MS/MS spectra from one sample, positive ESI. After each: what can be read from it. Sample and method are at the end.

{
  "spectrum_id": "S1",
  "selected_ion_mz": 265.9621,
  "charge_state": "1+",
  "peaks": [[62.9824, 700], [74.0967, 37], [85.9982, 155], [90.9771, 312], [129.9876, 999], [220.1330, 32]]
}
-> Likely inorganic or metal-containing ion. Confidence 0.80. RT = 13.3 min

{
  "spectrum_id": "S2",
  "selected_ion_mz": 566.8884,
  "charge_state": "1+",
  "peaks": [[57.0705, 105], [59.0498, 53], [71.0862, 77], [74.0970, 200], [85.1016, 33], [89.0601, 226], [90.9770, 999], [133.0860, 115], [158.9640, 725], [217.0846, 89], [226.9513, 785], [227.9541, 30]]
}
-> Likely inorganic or metal-containing ion. Confidence 0.80. RT = 13.3 min

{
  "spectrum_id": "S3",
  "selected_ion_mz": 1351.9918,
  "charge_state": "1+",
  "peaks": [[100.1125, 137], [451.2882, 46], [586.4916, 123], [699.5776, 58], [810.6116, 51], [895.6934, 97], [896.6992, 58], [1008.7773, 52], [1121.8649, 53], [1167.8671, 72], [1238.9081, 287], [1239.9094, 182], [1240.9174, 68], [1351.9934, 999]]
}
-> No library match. No confident formula. Low-mass fragments fit 100.1125 C6H14N+. RT = 13.5 min

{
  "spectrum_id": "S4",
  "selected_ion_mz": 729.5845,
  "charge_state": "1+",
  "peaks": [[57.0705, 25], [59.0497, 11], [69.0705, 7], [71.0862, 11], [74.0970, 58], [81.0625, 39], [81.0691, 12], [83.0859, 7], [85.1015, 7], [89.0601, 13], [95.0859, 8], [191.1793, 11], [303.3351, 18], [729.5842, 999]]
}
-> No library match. No confident formula. Low-mass fragments fit 95.0859 C7H11+, 89.0601 C4H9O2+, 85.1015 C6H13+, 83.0859 C6H11+. RT = 13.4 min

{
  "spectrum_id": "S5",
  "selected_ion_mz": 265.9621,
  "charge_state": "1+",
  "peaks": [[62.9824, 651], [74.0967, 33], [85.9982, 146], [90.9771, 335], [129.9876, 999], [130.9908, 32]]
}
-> Likely inorganic or metal-containing ion. Confidence 0.80. RT = 13.4 min

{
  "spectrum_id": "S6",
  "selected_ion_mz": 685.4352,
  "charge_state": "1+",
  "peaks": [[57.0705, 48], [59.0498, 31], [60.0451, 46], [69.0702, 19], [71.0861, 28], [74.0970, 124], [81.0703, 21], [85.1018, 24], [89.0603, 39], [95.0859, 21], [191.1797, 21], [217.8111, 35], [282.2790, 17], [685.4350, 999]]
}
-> Ion formula C42H63NaO4P+; adduct and structure open. This ion alone may not settle the call. RT = 13.2 min

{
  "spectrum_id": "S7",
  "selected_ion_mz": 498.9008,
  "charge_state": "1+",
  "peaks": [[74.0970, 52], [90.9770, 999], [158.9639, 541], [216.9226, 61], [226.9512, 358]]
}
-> Likely salt cluster ion: C7H3O10F6Na6+. Confidence 0.96. RT = 13.2 min

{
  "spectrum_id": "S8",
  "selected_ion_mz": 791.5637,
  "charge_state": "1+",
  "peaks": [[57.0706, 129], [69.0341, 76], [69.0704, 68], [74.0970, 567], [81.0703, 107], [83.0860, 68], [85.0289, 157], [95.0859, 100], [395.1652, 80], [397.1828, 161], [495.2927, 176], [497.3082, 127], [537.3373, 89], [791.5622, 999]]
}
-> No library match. No confident formula. Low-mass fragments fit 95.0859 C7H11+, 85.0289 C4H5O2+, 83.0860 C6H11+, 81.0703 C6H9+, 69.0704 C5H9+. RT = 13.4 min

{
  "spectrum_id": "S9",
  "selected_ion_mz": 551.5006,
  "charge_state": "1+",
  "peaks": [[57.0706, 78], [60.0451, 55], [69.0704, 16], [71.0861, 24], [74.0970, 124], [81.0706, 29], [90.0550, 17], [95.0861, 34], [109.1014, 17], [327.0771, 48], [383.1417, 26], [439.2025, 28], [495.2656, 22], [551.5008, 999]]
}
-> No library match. No confident formula. Low-mass fragments fit 109.1014 C8H13+, 90.0550 C3H8NO2+, 71.0861 C5H11+, 69.0704 C5H9+. RT = 13.3 min

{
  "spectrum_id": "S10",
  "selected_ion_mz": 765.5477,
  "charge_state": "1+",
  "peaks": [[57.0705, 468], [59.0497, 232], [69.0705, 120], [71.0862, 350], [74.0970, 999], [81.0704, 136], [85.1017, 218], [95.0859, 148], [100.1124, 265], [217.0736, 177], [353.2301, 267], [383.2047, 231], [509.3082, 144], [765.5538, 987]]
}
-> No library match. No confident formula. Low-mass fragments fit 100.1124 C6H14N+, 95.0859 C7H11+, 85.1017 C6H13+, 81.0704 C6H9+, 74.0970 C4H12N+. RT = 13.3 min

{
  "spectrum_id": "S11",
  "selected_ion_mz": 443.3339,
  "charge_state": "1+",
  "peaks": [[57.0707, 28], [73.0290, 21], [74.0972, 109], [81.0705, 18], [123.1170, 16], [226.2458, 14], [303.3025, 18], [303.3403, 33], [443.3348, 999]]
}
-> Ion formula C23H48NaO6+; adduct and structure open. This ion alone may not settle the call. RT = 13.5 min

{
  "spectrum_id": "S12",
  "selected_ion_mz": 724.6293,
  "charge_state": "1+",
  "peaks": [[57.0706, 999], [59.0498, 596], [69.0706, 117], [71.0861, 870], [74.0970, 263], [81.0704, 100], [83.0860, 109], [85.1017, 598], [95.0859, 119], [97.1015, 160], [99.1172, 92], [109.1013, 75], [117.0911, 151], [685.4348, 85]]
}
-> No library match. No confident formula. Low-mass fragments fit 117.0911 C6H13O2+, 109.1013 C8H13+, 99.1172 C7H15+, 97.1015 C7H13+, 95.0859 C7H11+, 85.1017 C6H13+, 83.0860 C6H11+, 81.0704 C6H9+, 74.0970 C4H12N+. RT = 13.3 min

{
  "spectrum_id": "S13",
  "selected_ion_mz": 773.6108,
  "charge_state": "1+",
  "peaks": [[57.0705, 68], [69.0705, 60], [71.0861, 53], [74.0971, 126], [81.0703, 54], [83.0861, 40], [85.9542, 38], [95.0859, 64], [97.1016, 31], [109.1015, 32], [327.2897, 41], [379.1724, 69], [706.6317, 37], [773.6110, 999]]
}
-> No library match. No confident formula. Low-mass fragments fit 109.1015 C8H13+, 97.1016 C7H13+, 95.0859 C7H11+, 83.0861 C6H11+, 81.0703 C6H9+. RT = 13.4 min

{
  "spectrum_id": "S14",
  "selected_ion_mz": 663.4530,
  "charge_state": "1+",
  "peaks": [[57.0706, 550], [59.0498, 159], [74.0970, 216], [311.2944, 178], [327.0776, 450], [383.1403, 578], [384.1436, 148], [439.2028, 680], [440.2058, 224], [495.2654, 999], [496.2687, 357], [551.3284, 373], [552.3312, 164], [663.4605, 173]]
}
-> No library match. No confident formula. RT = 13.4 min

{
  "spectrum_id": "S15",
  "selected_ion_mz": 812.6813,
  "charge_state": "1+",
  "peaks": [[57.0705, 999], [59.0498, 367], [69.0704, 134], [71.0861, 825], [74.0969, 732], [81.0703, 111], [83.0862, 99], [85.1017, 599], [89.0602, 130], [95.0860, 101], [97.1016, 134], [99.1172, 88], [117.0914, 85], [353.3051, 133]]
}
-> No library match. No confident formula. Low-mass fragments fit 117.0914 C6H13O2+, 99.1172 C7H15+, 97.1016 C7H13+, 95.0860 C7H11+, 89.0602 C4H9O2+, 85.1017 C6H13+, 81.0703 C6H9+, 74.0969 C4H12N+, 71.0861 C5H11+, 69.0704 C5H9+. RT = 13.4 min

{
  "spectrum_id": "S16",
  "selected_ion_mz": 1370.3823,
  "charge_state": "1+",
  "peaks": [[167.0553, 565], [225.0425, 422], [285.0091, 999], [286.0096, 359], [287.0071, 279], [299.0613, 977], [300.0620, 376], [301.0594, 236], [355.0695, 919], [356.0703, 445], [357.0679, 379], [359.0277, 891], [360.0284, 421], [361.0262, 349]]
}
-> Likely siloxane background ion. Confidence 0.95. RT = 13.3 min

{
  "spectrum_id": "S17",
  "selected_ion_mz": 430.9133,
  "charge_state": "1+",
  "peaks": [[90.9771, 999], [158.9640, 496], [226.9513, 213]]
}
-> Likely salt cluster ion: C6H6O12Na7+. Confidence 0.84. RT = 13.3 min

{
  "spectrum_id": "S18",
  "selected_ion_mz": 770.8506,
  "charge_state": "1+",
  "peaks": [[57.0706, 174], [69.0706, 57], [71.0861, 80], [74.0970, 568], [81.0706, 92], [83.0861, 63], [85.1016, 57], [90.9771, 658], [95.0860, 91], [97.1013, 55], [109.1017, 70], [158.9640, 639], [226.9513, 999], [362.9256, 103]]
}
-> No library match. No confident formula. Low-mass fragments fit 109.1017 C8H13+, 97.1013 C7H13+, 95.0860 C7H11+, 85.1016 C6H13+, 83.0861 C6H11+, 74.0970 C4H12N+, 71.0861 C5H11+. RT = 13.2 min

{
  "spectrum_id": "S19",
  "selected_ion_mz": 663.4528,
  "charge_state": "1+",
  "peaks": [[57.0705, 447, "C4H9+ (piece *C(C)(C)C)"], [74.0970, 213], [311.2945, 187], [327.0775, 206, "C18H16O4P+"], [345.1616, 204, "C20H26O3P+"], [383.1401, 322, "C22H24O4P+"], [439.2030, 548, "C26H32O4P+"], [495.2656, 825, "C30H40O4P+ (loss of C12H24)"], [496.2691, 345], [551.3280, 999, "C34H48O4P+ (loss of C8H16)"], [552.3314, 463], [607.3903, 427, "C38H56O4P+ (loss of C4H8)"], [608.3928, 196], [663.4559, 236, "C42H64O4P+ precursor"]]
}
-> Likely Tris(2,4-di-tert-butylphenyl)phosphate, CC(C)(C)c1ccc(OP(=O)(Oc2ccc(C(C)(C)C)cc2C(C)(C)C)Oc2ccc(C(C)(C)C)cc2C(C)(C)C)c(C(C)(C)C)c1 (C42H63O4P, [M+H]+). Class: Organic phosphoric acids and derivatives. Confidence 0.80. RT = 13.5 min.
Possible structures for C42H63O4P [M+H]+ (probability): Tris(2,4-di-tert-butylphenyl)phosphate, CC(C)(C)c1ccc(OP(=O)(Oc2ccc(C(C)(C)C)cc2C(C)(C)C)Oc2ccc(C(C)(C)C)cc2C(C)(C)C)c(C(C)(C)C)c1 80%; none of these 20%

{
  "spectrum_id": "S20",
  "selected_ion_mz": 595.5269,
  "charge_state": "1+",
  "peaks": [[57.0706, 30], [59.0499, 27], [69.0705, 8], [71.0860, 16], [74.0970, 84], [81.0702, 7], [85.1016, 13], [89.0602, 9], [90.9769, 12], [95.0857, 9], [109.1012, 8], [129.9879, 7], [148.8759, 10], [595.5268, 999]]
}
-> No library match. No confident formula. Low-mass fragments fit 109.1012 C8H13+, 95.0857 C7H11+, 89.0602 C4H9O2+, 85.1016 C6H13+, 81.0702 C6H9+, 74.0970 C4H12N+, 71.0860 C5H11+. RT = 13.5 min

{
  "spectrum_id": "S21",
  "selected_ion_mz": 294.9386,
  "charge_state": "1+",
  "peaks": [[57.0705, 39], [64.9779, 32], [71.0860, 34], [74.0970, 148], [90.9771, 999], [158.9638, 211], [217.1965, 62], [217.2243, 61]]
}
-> Likely inorganic or metal-containing ion. Confidence 0.80. RT = 13.4 min

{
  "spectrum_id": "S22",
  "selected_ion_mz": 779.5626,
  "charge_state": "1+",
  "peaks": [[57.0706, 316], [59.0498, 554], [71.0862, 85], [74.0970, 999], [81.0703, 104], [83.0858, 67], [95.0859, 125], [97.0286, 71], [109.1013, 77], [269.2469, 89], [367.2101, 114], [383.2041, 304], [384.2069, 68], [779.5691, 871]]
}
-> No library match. No confident formula. Low-mass fragments fit 109.1013 C8H13+, 97.0286 C5H5O2+, 95.0859 C7H11+, 83.0858 C6H11+, 81.0703 C6H9+. RT = 13.5 min

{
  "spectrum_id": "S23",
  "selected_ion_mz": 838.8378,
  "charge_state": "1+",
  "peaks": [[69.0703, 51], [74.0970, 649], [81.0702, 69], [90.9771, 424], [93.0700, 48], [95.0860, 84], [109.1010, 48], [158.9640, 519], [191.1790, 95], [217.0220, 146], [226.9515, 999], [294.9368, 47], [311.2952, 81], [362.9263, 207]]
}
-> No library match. No confident formula. Low-mass fragments fit 95.0860 C7H11+, 81.0702 C6H9+, 69.0703 C5H9+. RT = 13.4 min

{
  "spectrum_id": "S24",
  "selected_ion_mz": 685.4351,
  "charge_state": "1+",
  "peaks": [[57.0705, 146, "C4H9+"], [59.0498, 123, "C3H7O+"], [60.0450, 71], [69.0705, 32, "C5H9+"], [71.0861, 105, "C5H11+"], [74.0970, 236], [81.0705, 35, "C6H9+"], [83.0860, 31, "C6H11+"], [85.1017, 67, "C6H13+"], [89.0602, 77], [95.0859, 28, "C7H11+"], [133.0862, 39], [303.3358, 26], [685.4351, 999, "C42H63NaO4P+ precursor"]]
}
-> Best ion formula, uncertain: C42H63NaO4P+. This ion alone may not settle the call. Confidence 0.60. RT = 13.3 min

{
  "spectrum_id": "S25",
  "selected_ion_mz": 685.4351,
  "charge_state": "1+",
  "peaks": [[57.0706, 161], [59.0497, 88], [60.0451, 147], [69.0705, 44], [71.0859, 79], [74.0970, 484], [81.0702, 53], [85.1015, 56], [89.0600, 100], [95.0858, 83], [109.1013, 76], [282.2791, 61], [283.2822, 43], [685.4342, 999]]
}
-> Ion formula C42H63NaO4P+; adduct and structure open. This ion alone may not settle the call. RT = 13.4 min

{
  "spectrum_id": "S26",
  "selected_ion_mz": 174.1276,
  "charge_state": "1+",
  "peaks": [[57.0342, 24], [73.0290, 43], [106.0656, 25, "C7H8N+ (loss of C5H8)"], [118.0652, 83, "C8H8N+ (loss of C4H8)"], [119.0853, 17, "C9H11+ (loss of C3H5N)"], [132.0809, 258, "C9H10N+ (loss of C3H6)"], [133.0843, 20], [144.0805, 41, "C10H10N+ (loss of C2H6)"], [145.0883, 47], [146.0937, 17], [148.0968, 53], [158.0965, 30, "C11H12N+ (loss of CH4)"], [159.1041, 66, "C11H13N+•"], [174.1276, 999, "C12H16N+ precursor"]]
}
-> Likely 2,2,4-Trimethyl-1,2-dihydroquinoline, CC1=CC(C)(C)Nc2ccccc21 (C12H15N, [M+H]+). Class: Quinolines and derivatives. Confidence 0.83. RT = 13.4 min.
Possible structures for C12H15N [M+H]+ (probability): 2,2,4-Trimethyl-1,2-dihydroquinoline, CC1=CC(C)(C)Nc2ccccc21 83%; none of these 17%

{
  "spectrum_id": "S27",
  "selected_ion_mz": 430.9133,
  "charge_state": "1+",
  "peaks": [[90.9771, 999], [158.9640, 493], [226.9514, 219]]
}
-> Likely salt cluster ion: C6H6O12Na7+. Confidence 0.84. RT = 13.4 min

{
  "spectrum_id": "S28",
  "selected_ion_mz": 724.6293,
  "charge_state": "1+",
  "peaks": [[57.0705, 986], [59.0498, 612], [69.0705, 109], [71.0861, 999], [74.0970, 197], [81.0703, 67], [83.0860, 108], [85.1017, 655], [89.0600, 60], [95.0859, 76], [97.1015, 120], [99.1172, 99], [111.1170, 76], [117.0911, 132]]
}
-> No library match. No confident formula. Low-mass fragments fit 117.0911 C6H13O2+, 111.1170 C8H15+, 99.1172 C7H15+, 97.1015 C7H13+, 95.0859 C7H11+, 89.0600 C4H9O2+, 85.1017 C6H13+, 83.0860 C6H11+, 81.0703 C6H9+. RT = 13.4 min

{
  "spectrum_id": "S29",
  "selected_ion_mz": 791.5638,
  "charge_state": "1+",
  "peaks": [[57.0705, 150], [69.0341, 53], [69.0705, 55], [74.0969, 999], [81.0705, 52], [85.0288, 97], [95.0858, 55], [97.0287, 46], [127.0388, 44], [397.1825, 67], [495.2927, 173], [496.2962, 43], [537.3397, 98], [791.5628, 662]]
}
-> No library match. No confident formula. Low-mass fragments fit 95.0858 C7H11+, 85.0288 C4H5O2+, 81.0705 C6H9+, 74.0969 C4H12N+. RT = 13.3 min

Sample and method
Source given for the study: environmental samples
Acquired on: Q Exactive HF
Preparation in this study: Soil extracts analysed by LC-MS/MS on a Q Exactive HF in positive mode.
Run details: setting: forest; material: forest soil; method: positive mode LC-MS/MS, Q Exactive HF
Project: Tuebingen Forest Soil Meta-Metabolome
